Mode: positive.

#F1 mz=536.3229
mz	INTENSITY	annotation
76.0403	27	C2H6NO2+
135.0808	40	C9H11O+
158.0814	23	C7H12NO3+
173.0963	35	C12H13O+
209.1172	59	C12H17O3+
209.1334	22	C16H17+
227.1431	32	C16H19O+
319.2424	55
337.2526	100	C24H33O+
412.2845	89	C26H38NO3+
Result: Best ion formula, uncertain: C29H46NO8+. It comes off at 7.9 min.

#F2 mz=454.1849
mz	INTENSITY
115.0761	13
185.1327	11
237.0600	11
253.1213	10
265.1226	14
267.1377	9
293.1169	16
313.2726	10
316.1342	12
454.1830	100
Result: Fragments with one fitting formula: 115.0761 C6H11O2+. Candidate ion formulas, none certain: C17H32N3O9S+, score 0.14. It comes off at 7.9 min.

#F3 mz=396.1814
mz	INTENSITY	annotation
101.0605	35	C5H9O2+
105.0706	55	C8H9+
115.0759	41	C6H11O2+
121.0652	67	C8H9O+
139.0390	27	C7H7O3+
151.0393	27	C8H7O3+
263.1068	100	C18H15O2+
318.1495	50	C21H20NO2+ loss of C2H6O3
336.1585	60
355.0806	27
Result: C23H26NO5+; most likely C23H25NO5 as [M+H]+. No structure assigned. This scan alone may not settle the call. It comes off at 7.9 min.

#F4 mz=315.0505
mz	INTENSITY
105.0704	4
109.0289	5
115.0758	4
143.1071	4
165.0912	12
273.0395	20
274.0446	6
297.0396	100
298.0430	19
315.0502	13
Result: Candidate ion formulas, none certain: C16H11O7+, score 0.90. The first would be C16H10O7 as [M+H]+. Under C16H11O7+: assigned ions: 297.0396 C16H9O6+, 273.0395 C14H9O6+, 109.0289 C6H5O2+. It comes off at 7.9 min.

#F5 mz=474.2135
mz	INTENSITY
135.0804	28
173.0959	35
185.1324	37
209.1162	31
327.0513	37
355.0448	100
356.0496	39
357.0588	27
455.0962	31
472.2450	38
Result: Unassigned. It comes off at 7.9 min.

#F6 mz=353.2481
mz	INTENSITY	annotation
235.1481	51	C18H19+
245.1537	45	C16H21O2+
253.1587	68	C18H21O+
271.1692	100	C18H23O2+ loss of C6H10
272.1729	21
285.1850	27	C19H25O2+ loss of C5H8
297.1851	43	C20H25O2+ loss of C4H8
317.2267	42	C24H29+ loss of 2 H2O
335.2371	58	C24H31O+ loss of H2O
353.2478	87	C24H33O2+ precursor
Result: Ion formula C24H33O2+; adduct and structure open. This scan alone may not settle the call. It comes off at 7.9 min.

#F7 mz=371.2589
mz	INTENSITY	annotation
197.1328	7	C15H17+
211.1483	8	C16H19+
227.1429	10	C16H19O+
311.2012	8	C21H27O2+ loss of C3H8O
317.2267	17	C24H29+ loss of 3 H2O
335.2369	65	C24H31O+ loss of 2 H2O
336.2402	19
353.2474	100	C24H33O2+ loss of H2O
354.2506	30
371.2579	49	C24H35O3+ precursor
Result: C24H35O3+; most likely C24H38O5 as [M+H-2H2O]+. No structure assigned. Class: Steroids and steroid derivatives. It comes off at 7.9 min.
Chance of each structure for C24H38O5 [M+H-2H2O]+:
  CC(CCC(=O)O)C1CCC2C3C(=CC(O)C12C)C1(C)CCC(O)CC1CC3O: 0.12
  CC(CCC(=O)O)C1CCC2C3C(=O)C(O)C4CC(O)CCC4(C)C3CCC12C: 0.10
  CC(CCC(=O)O)C1CCC2C3C(O)C=C4CC(O)CCC4(C)C3C(O)CC12C: 0.03
  not listed: 0.75

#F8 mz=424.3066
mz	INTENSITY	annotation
245.1536	20
253.1586	12
271.1691	29
317.2265	15
335.2369	46	C24H31O+ loss of H11NO4
336.2403	13
353.2474	100	C24H33O2+ loss of H9NO3
354.2508	28
371.2578	34	C24H35O3+ loss of 2 H2O + NH3
389.2682	9	C24H37O4+ loss of H2O + NH3
Result: Tentatively 7-Ketodeoxycholic acid, CC(CCC(=O)O)C1CCC2C3C(=O)CC4CC(O)CCC4(C)C3CC(O)C12C (C24H38O5, [M+NH4]+). Class: Steroids and steroid derivatives. It comes off at 7.9 min.
Chance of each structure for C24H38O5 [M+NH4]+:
  7-Ketodeoxycholic acid, CC(CCC(=O)O)C1CCC2C3C(=O)CC4CC(O)CCC4(C)C3CC(O)C12C: 0.66
  not listed: 0.34

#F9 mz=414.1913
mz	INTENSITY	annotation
185.1331	23	C14H17+
211.1122	47	C15H15O+
239.1070	23	C16H15O2+
265.1230	13	C18H17O2+
336.1596	100	C21H22NO3+ loss of C2H6O3
337.1650	24
354.1701	53	C21H24NO4+ loss of C2H4O2
355.1733	15
364.1540	21	C22H22NO4+ loss of CH6O2
382.1645	20	C22H24NO5+ loss of CH4O
Result: C23H28NO6+; most likely C23H27NO6 as [M+H]+. No structure assigned. It comes off at 7.9 min.

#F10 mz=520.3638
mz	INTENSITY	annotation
159.1169	28	C12H15+
165.0548	26	C9H9O3+
172.0607	41	C7H10NO4+
196.0609	100	C9H10NO4+
214.0712	38	C9H12NO5+
337.2528	50
412.2848	34	C23H40O6+•
484.3426	47	C30H46NO4+ loss of 2 H2O
502.3528	42	C30H48NO5+ loss of H2O
520.3636	52	C30H50NO6+ precursor
Result: Best ion formula, uncertain: C30H50NO6+. This ion alone may not settle the call. It comes off at 8.0 min.

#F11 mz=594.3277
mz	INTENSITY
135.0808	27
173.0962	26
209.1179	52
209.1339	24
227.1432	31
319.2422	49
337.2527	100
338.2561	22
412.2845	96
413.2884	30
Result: Fragments with one fitting formula: 135.0808 C9H11O+. It comes off at 8.0 min.

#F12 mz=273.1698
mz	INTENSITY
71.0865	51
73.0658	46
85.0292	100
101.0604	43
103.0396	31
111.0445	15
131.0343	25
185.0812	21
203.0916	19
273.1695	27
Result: Fragments with one fitting formula: 111.0445 C6H7O2+, 103.0396 C4H7O3+, 101.0604 C5H9O2+, 85.0292 C4H5O2+, 73.0658 C4H9O+. It comes off at 8.0 min.

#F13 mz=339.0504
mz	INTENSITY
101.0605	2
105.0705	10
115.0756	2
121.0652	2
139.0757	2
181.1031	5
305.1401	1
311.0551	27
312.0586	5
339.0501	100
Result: Fragments with one fitting formula: 121.0652 C8H9O+, 115.0756 C6H11O2+, 105.0705 C8H9+, 101.0605 C5H9O2+. It comes off at 8.0 min.

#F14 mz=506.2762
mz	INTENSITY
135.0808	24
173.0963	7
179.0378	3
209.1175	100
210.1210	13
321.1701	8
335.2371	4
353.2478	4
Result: Fragments with one fitting formula: 135.0808 C9H11O+. It comes off at 8.0 min.

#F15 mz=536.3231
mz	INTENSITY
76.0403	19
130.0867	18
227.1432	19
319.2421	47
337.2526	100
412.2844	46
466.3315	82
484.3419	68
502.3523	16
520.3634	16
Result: Fragments with one fitting formula: 130.0867 C6H12NO2+, 76.0403 C2H6NO2+. It comes off at 8.0 min.

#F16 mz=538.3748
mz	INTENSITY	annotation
130.0866	28	C6H12NO2+
319.2422	41
337.2526	100
338.2561	29
412.2843	33	C23H40O6+•
466.3315	92	C30H44NO3+ loss of H8O4
467.3347	35
484.3419	70	C30H46NO4+ loss of 3 H2O
485.3456	28
502.3524	19	C30H48NO5+ loss of 2 H2O
Result: C30H52NO7+; most likely C30H51NO7 as [M+H]+. No structure assigned. Class: Steroids and steroid derivatives. It comes off at 8.0 min.

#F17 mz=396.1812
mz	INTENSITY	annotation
79.0222	100
105.0705	31	C8H9+
115.0757	25	C6H11O2+
117.0551	25	C5H9O3+
121.0653	20	C8H9O+
139.0394	21	C7H7O3+
163.0756	19	C10H11O2+
318.1495	16	C21H20NO2+ loss of C2H6O3
336.1595	21	C21H22NO3+ loss of C2H4O2
377.0651	15
Result: C23H26NO5+; most likely C23H25NO5 as [M+H]+. No structure assigned. This scan alone may not settle the call. It comes off at 8.0 min.

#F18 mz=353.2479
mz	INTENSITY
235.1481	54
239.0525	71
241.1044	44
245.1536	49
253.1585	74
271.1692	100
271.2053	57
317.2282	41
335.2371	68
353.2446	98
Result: Neutral losses: 2 H2O to 317.2282. It comes off at 8.1 min.

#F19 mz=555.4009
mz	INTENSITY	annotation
130.0867	16	C6H12NO2+
337.2526	39
412.2844	18	C23H40O6+•
466.3317	100	C30H44NO3+ loss of H11NO4
467.3349	38
484.3420	83	C30H46NO4+ loss of H9NO3
485.3454	31
502.3525	34	C30H48NO5+ loss of 2 H2O + NH3
520.3633	52	C30H50NO6+ loss of H2O + NH3
521.3666	20
Result: C30H55N2O7+; most likely C30H51NO7 as [M+NH4]+. No structure assigned. Class: Steroids and steroid derivatives. It comes off at 8.1 min.

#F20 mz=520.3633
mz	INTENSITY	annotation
130.0868	32	C6H12NO2+
319.2426	27
337.2527	58
412.2845	29	C23H40O6+•
466.3321	68	C30H44NO3+ loss of 3 H2O
467.3352	25
484.3419	41	C30H46NO4+ loss of 2 H2O
502.3528	65	C30H48NO5+ loss of H2O
503.3563	23
520.3634	100	C30H50NO6+ precursor
Result: Best ion formula, uncertain: C30H50NO6+. This ion alone may not settle the call. It comes off at 8.2 min.

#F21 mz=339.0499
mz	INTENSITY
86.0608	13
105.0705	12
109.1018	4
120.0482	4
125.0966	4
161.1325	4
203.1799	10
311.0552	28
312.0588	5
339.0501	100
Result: Neutral losses: CO to 311.0552. Fragments with one fitting formula: 125.0966 C8H13O+, 109.1018 C8H13+, 105.0705 C8H9+, 86.0608 C4H8NO+. It comes off at 8.2 min.

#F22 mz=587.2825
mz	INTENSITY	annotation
121.0651	1	C8H9O+
135.0809	4	C9H11O+
151.0393	1	C8H7O3+
173.0963	6	C12H13O+
227.0835	10
228.0864	2
229.0808	3
453.2250	1	C25H34NaO6+
471.2370	1
587.2826	100	C30H44NaO10+ precursor
Result: C30H44NaO10+; most likely C30H44O10 as [M+Na]+. No structure assigned. Class: Benzene and substituted derivatives. This ion alone may not settle the call. It comes off at 8.2 min.

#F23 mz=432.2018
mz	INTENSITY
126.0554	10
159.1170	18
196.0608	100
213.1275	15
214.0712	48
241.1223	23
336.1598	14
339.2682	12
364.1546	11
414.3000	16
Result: Reads as calcium adduct ion (CaC17H34N3O7+). It comes off at 8.2 min.

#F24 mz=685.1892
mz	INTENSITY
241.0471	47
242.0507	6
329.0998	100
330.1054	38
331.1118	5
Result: Candidate ion formulas, none certain: C31H38ClO15+, score 0.14. It comes off at 8.2 min.

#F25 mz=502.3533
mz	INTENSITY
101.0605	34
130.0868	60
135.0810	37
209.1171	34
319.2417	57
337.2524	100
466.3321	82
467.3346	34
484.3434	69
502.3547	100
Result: Neutral losses: H2O to 484.3434. Fragments with one fitting formula: 135.0810 C9H11O+, 130.0868 C6H12NO2+, 101.0605 C5H9O2+. It comes off at 8.2 min.

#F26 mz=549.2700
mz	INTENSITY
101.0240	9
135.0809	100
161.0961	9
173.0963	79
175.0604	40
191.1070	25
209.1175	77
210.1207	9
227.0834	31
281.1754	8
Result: Fragments with one fitting formula: 135.0809 C9H11O+, 101.0240 C4H5O3+. It comes off at 8.2 min.

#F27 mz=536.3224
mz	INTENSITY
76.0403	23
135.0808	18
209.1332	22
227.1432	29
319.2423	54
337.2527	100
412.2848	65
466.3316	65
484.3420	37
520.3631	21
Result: Fragments with one fitting formula: 135.0808 C9H11O+, 76.0403 C2H6NO2+. It comes off at 8.2 min.

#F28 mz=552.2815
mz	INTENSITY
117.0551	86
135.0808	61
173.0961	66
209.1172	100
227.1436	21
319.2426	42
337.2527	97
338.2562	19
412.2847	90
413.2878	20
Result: Fragments with one fitting formula: 135.0808 C9H11O+, 117.0551 C5H9O3+. It comes off at 8.3 min.

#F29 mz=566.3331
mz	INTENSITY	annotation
76.0403	23	C2H6NO2+
135.0809	32	C9H11O+
209.1167	23
209.1330	22	C16H17+
227.1432	30	C16H19O+
319.2424	49
337.2527	97	C24H33O+
338.2560	27
412.2847	100	C26H38NO3+
413.2879	31
Result: Likely CC(CCC(=O)NCC(=O)O)C1CCC2C3C(O)CC4CC(OC(=O)CCC(=O)O)CCC4(C)C3CC(O)C12C (C30H47NO9, [M+H]+). Class: Steroids and steroid derivatives. It comes off at 8.3 min.
Chance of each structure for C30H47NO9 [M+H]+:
  CC(CCC(=O)NCC(=O)O)C1CCC2C3C(O)CC4CC(OC(=O)CCC(=O)O)CCC4(C)C3CC(O)C12C: 0.71
  not listed: 0.29

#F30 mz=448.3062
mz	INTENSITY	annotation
76.0403	38	C2H6NO2+
135.0809	26	C9H11O+
158.0814	26	C7H12NO3+
209.1172	37	C12H17O3+
227.1433	32	C16H19O+
319.2424	58	C24H31+
337.2527	100	C24H33O+
338.2561	27
412.2843	78	C26H38NO3+ loss of 2 H2O
413.2878	24
Result: Likely glycocholic acid, CC(CCC(=O)NCC(=O)O)C1CCC2C3C(O)CC4CC(O)CCC4(C)C3CC(O)C12C or a close isomer (C26H43NO6, [M+H-H2O]+). Class: Steroids and steroid derivatives. It comes off at 8.3 min.

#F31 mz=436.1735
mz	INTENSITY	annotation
105.0705	4	C8H9+
115.0758	4	C6H11O2+
117.0551	14	C5H9O3+
135.0810	4	C9H11O+
173.0961	2	C12H13O+
196.0609	2	C9H10NO4+
198.0659	2	C11H11NaO2+•
209.1176	11	C12H17O3+
335.0526	4	C17H12NaO6+
436.1731	100	C23H27NNaO6+ precursor
Result: C23H27NNaO6+; most likely C23H27NO6 as [M+Na]+. No structure assigned. This ion alone may not settle the call. It comes off at 8.3 min.

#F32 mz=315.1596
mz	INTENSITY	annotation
73.0658	18	C4H9O+
153.0547	33	C8H9O3+
223.1483	5	C17H19+ loss of C2H4O4
225.1120	14	C12H17O4+ loss of C7H6
241.1586	48	C17H21O+ loss of C2H2O3
242.1619	10
251.1429	7	C18H19O+ loss of CH2O2 + H2O
269.1536	100	C18H21O2+ loss of CH2O2
270.1569	22
287.1642	13	C18H23O3+ loss of CO
Result: C19H23O4+; most likely C19H22O4 as [M+H]+. No structure assigned. It comes off at 8.3 min.
Chance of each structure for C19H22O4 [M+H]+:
  C=C(C)C1OC(=O)C=C2C1=CC1OC(=O)C3(C)CCCC2(C)C13: 0.11
  Gibberellin A120, C=C1CC23CC1CCC2C12C=CCC(C)(C(=O)O1)C2C3C(=O)O: 0.04
  not listed: 0.85

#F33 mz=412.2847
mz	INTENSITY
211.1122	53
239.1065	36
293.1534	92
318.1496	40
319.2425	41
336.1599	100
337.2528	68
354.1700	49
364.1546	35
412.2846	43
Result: Best ion formula, uncertain: C26H38NO3+. Possibly formed in the source. Some main peaks are unassigned, so the spectrum may be mixed. It comes off at 8.3 min.

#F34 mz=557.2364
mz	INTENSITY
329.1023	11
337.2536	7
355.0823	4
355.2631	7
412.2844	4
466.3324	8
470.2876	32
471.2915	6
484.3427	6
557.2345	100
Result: No confident match or formula. It comes off at 8.3 min.

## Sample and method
Organism or sample type: Fusarium fujikuroi
Mass spectrometer: Q Exactive
Run details: medium: low-nitrogen ICI medium (6 mM NH4NO3); treatment: conditioned medium of R. solanacearum GMI1000 (ralsolamycin producer); material: culture extract
Dataset: Fusarium
Repository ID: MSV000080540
